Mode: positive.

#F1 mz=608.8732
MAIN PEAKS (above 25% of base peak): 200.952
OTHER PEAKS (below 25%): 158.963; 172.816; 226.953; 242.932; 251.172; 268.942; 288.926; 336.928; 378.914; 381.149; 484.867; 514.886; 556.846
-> Reads as inorganic or metal-containing ion. This scan alone may not settle the call. RT 13.2 min.

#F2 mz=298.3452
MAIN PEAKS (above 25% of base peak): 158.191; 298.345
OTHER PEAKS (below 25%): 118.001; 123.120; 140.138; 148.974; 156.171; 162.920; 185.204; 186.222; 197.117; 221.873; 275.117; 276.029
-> Tentative composition C20H44N+. RT 6.4 min.

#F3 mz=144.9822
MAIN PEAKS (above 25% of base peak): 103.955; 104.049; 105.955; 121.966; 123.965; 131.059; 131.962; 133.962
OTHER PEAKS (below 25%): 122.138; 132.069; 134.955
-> Reads as inorganic or metal-containing ion. RT 11.7 min.

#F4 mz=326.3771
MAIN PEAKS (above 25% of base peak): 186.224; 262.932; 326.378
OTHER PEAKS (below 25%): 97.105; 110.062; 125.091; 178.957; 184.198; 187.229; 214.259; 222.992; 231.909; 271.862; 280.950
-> Tentative composition C22H48N+. Some main peaks are unassigned, so the spectrum may be mixed. RT 6.9 min.

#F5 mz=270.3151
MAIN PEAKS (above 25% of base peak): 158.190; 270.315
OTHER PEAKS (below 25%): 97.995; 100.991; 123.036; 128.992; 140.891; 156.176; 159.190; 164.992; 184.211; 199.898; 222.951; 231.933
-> Tentative composition C18H40N+. Class: Organonitrogen compounds. RT 5.9 min.
Fragment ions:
  270.315 precursor
  158.190 C10H24N+
  156.176 C10H22N+

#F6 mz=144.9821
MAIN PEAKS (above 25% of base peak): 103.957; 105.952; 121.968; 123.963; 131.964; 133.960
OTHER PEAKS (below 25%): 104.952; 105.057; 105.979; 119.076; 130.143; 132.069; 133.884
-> Reads as inorganic or metal-containing ion. RT 12.2 min.

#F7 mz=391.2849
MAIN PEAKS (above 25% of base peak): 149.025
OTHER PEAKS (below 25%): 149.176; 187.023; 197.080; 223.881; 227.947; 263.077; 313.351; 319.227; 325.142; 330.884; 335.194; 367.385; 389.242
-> Tentative composition C24H39O4+. Some main peaks are unassigned, so the spectrum may be mixed. RT 5.2 min.

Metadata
Sample origin: Acropora yongei
Mass spectrometer: maXis
Run details: method: C18 UPLC, positive ESI, maXis Q-TOF; extract: 70% methanol; material: coral tissue extract
Title: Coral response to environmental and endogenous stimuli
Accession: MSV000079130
